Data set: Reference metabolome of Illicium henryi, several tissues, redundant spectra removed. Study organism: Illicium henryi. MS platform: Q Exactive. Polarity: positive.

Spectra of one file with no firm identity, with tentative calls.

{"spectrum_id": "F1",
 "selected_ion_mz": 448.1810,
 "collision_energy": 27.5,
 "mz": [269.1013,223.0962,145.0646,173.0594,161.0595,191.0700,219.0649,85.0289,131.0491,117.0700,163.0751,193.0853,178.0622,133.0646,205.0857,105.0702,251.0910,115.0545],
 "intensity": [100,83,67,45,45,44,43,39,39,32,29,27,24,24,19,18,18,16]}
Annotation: Ion C19H30NO11+, likely [M+NH4]+ of C19H26O11; structure open.

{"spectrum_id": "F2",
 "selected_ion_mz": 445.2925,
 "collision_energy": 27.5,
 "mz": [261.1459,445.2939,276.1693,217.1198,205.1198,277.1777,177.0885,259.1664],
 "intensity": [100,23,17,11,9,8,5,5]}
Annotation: Ion C25H42NaO5+, likely [M+Na]+ of C25H42O5; structure open.

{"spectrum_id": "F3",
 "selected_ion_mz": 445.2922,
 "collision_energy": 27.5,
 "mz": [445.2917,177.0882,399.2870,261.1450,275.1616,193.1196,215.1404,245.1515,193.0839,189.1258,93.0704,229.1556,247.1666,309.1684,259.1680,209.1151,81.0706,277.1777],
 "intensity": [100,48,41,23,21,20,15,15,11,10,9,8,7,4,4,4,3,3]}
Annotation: Mass differences fit CH2O2 to 399.2870. Low-mass fragments fit 93.0704 C7H9+.

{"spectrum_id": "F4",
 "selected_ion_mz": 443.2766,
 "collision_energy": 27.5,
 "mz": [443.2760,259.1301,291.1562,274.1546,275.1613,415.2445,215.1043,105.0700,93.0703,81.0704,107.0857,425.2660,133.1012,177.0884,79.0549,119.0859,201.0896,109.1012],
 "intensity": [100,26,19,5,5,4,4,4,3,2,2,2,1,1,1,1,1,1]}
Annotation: Fragment formulas: 291.1562 C15H24NaO4+, 275.1613 C15H24NaO3+, 259.1301 C14H20NaO3+. Ion formula probably C25H40NaO5+.

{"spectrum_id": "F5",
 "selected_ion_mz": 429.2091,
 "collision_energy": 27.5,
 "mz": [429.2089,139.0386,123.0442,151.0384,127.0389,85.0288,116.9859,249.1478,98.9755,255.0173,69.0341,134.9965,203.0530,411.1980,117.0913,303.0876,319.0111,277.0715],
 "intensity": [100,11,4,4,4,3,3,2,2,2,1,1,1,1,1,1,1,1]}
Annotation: Low-mass fragments fit 127.0389 C6H7O3+, 123.0442 C7H7O2+, 85.0288 C4H5O2+.

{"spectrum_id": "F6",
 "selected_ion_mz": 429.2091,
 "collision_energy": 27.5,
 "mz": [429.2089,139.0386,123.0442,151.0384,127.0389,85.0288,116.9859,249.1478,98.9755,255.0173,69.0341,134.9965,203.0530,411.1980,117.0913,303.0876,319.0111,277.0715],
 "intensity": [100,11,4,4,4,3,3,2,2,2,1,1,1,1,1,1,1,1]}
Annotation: Low-mass fragments fit 127.0389 C6H7O3+, 123.0442 C7H7O2+, 85.0288 C4H5O2+.

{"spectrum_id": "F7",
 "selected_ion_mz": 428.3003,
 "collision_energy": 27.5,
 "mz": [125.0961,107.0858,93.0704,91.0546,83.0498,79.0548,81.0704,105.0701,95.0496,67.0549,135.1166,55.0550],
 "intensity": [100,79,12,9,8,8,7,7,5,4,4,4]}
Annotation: Ion C23H42NO6+, likely [M+NH4]+ of C23H38O6; structure open.

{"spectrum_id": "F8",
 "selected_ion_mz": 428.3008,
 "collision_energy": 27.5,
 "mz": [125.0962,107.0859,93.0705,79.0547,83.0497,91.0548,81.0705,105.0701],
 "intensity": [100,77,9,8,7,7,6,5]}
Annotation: Ion C23H42NO6+, likely [M+NH4]+ of C23H38O6; structure open.

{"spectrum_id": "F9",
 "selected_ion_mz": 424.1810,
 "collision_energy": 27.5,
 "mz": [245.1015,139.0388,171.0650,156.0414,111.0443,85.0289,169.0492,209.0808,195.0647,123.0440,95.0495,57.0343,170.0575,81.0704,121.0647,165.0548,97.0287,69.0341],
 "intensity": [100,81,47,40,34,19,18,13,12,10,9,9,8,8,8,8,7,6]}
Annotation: Ion C17H30NO11+, likely [M+NH4]+ of C17H26O11; structure open.
Possible structures for C17H26O11 [M+NH4]+ (probability): 6beta-hydroxyloganin, COC(=O)C1=COC(OC2OC(CO)C(O)C(O)C2O)C2C(C)C(O)C(O)C12, p=0.19; Morroniside, COC(=O)C1=COC(OC2OC(CO)C(O)C(O)C2O)C2C(C)OC(O)CC12, p=0.15; COC(=O)C1=COC(OC2OC(CO)C(O)C(O)C2O)C2C(CO)CC(O)C12, p=0.11; Caryptoside, COC(=O)C1=COC(OC2OC(CO)C(O)C(O)C2O)C2C1CC(O)C2(C)O, p=0.09; something else, p=0.46

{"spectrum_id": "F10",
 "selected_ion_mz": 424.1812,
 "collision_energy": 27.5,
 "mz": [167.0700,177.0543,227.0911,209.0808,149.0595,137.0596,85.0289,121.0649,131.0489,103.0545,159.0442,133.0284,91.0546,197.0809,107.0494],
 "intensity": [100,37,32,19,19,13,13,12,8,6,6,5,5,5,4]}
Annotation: Tentatively COc1cc(C(O)C(CO)OC2OC(CO)C(O)C(O)C2O)cc(OC)c1O or a related isomer (C17H26O11, [M+NH4]+).
Possible structures for C17H26O11 [M+NH4]+ (probability): COc1cc(C(O)C(O)CO)cc(OC)c1OC1OC(CO)C(O)C(O)C1O, p=0.15; COc1cc(C(O)C(CO)OC2OC(CO)C(O)C(O)C2O)cc(OC)c1O, p=0.13; COc1cc(C(OC2OC(CO)C(O)C(O)C2O)C(O)CO)cc(OC)c1O, p=0.12; COc1cc(C(O)C(O)COC2OC(CO)C(O)C(O)C2O)cc(OC)c1O, p=0.03; something else, p=0.57

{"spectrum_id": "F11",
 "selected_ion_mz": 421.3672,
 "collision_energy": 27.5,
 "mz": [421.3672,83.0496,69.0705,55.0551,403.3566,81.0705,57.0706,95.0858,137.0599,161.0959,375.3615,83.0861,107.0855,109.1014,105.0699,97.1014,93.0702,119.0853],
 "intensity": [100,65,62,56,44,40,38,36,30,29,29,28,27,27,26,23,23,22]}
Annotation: Mass differences fit H2O to 403.3566, CH2O2 to 375.3615. Fragments: 83.0496 C5H7O+, 69.0705 C5H9+. Ion C27H49O3+, likely [M+H]+ of C27H48O3; structure open.

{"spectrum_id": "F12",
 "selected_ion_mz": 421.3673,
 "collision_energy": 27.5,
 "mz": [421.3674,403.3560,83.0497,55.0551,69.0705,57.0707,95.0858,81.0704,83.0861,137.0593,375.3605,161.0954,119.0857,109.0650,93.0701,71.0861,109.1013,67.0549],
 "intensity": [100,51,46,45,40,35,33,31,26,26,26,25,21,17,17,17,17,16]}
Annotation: Ion C27H49O3+, likely [M+H]+ of C27H48O3; structure open.

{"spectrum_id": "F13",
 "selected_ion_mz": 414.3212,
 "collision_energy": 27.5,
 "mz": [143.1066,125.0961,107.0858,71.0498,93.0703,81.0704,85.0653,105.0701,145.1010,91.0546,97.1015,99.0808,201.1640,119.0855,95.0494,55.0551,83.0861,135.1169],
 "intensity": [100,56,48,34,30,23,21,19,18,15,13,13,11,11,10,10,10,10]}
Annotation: Fragments: 143.1066 C8H15O2+, 125.0961 C8H13O+, 107.0858 C8H11+, 71.0498 C4H7O+. Ion C23H44NO5+, likely [M+NH4]+ of C23H40O5; structure open.

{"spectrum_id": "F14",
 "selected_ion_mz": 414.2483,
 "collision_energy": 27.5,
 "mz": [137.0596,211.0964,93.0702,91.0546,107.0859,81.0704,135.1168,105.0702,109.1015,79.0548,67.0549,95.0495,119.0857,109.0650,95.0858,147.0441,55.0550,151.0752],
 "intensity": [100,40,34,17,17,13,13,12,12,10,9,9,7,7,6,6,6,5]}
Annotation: Fragment formulas: 211.0964 C11H15O4+, 137.0596 C8H9O2+. Ion C21H36NO7+, likely [M+NH4]+ of C21H32O7; structure open.

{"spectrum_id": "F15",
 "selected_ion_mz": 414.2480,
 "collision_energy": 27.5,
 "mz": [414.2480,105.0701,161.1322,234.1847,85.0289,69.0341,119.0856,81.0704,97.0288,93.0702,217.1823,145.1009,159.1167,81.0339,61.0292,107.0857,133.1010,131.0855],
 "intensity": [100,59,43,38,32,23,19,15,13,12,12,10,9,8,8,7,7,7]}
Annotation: Mass differences fit C6H12O6 to 234.1847. Ion formula probably C21H36NO7+.

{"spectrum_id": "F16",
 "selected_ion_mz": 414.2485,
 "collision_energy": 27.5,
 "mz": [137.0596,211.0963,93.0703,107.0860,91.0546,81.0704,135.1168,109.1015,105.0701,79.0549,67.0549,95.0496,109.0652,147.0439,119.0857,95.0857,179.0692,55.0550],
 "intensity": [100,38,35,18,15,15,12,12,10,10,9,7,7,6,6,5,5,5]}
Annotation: Main product ions: 211.0963 C11H15O4+, 137.0596 C8H9O2+, 107.0860 C8H11+, 93.0703 C7H9+. Ion C21H36NO7+, likely [M+NH4]+ of C21H32O7; structure open.

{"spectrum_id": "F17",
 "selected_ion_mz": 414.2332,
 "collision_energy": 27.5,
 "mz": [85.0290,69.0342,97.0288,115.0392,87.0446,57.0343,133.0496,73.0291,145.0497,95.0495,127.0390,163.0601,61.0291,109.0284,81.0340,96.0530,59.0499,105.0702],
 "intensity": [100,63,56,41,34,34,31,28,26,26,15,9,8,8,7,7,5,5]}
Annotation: Tentatively hexyl 6-O-pentopyranosylhexopyranoside, CCCCCCOC1OC(COC2OCC(O)C(O)C2O)C(O)C(O)C1O or a related isomer (C17H32O10, [M+NH4]+). Class: Fatty Acyls.
Possible structures for C17H32O10 [M+NH4]+ (probability): hexyl 6-O-pentopyranosylhexopyranoside, CCCCCCOC1OC(COC2OCC(O)C(O)C2O)C(O)C(O)C1O, p=0.60; 1-Hexanol arabinosylglucoside, CCCCCCOC1OC(COC2OC(CO)C(O)C2O)C(O)C(O)C1O, p=0.03; something else, p=0.37

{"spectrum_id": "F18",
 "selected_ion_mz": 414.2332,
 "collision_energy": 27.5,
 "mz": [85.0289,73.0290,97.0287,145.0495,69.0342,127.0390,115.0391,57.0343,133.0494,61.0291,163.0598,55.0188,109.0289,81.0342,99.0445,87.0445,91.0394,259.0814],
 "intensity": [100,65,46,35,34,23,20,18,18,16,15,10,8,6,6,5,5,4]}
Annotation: Main product ions: 85.0289 C4H5O2+, 73.0290 C3H5O2+. Tentatively hexyl 6-O-pentopyranosylhexopyranoside, CCCCCCOC1OC(COC2OCC(O)C(O)C2O)C(O)C(O)C1O or a related isomer (C17H32O10, [M+NH4]+).
Possible structures for C17H32O10 [M+NH4]+ (probability): hexyl 6-O-pentopyranosylhexopyranoside, CCCCCCOC1OC(COC2OCC(O)C(O)C2O)C(O)C(O)C1O, p=0.62; 1-Hexanol arabinosylglucoside, CCCCCCOC1OC(COC2OC(CO)C(O)C2O)C(O)C(O)C1O, p=0.03; something else, p=0.35

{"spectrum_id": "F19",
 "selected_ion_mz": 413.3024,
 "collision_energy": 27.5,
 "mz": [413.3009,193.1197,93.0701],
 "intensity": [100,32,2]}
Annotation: Assigned ions: 193.1197 C10H18NaO2+, 93.0701 C7H9+. Ion formula probably C25H42NaO3+.

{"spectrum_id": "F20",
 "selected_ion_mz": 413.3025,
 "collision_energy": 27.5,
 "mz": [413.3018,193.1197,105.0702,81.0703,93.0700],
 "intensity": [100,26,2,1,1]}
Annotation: Ion formula probably C25H42NaO3+.

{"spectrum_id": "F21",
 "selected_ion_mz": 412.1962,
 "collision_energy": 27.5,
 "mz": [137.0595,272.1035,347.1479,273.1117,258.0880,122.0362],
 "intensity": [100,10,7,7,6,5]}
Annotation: Ion C20H30NO8+, likely [M+NH4]+ of C20H26O8; structure open.

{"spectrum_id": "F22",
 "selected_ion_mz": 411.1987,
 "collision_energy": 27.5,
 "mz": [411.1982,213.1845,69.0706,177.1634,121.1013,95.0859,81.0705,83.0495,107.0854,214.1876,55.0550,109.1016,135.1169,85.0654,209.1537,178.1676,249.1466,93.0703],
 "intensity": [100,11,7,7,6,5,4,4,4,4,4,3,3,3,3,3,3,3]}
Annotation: Mass differences fit C6H10O5 to 249.1466. Peaks explained: 213.1845 C13H25O2+, 69.0706 C5H9+. Ion formula probably C19H32NaO8+.

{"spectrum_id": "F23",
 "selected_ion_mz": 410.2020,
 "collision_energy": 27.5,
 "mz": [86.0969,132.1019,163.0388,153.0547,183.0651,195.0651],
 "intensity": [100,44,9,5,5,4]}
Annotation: Mass differences fit C12H20O10 to 86.0969. Low-mass fragments fit 153.0547 C8H9O3+, 132.1019 C6H14NO2+, 86.0969 C5H12N+. Formula candidates: C17H32NO10+, score 0.88.

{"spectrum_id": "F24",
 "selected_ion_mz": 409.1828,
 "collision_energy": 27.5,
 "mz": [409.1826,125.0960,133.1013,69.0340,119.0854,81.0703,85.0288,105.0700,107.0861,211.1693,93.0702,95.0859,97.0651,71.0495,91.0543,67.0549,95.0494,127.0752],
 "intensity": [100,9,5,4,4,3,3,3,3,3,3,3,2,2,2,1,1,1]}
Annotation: Low-mass fragments fit 133.1013 C10H13+, 125.0960 C8H13O+, 69.0340 C4H5O+. Formula candidates: C25H29O3S+, score 0.24; C19H30NaO8+, score 0.14.

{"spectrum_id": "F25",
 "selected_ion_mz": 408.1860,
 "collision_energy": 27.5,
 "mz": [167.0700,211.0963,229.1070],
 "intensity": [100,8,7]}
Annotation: Main product ions: 229.1070 C11H17O5+, 211.0963 C11H15O4+, 167.0700 C9H11O3+. Tentatively COc1cc(CC(O)CO)cc(OC)c1OC1OC(CO)C(O)C(O)C1O or a related isomer (C17H26O10, [M+NH4]+).
Possible structures for C17H26O10 [M+NH4]+ (probability): COc1cc(CC(O)CO)cc(OC)c1OC1OC(CO)C(O)C(O)C1O, p=0.52; Todatriol glucoside, COc1cc(CC(O)COC2OC(CO)C(O)C(O)C2O)cc(O)c1OC, p=0.10; COc1cc(CC(O)COC2OC(CO)C(O)C(O)C2O)cc(OC)c1O, p=0.06; something else, p=0.32
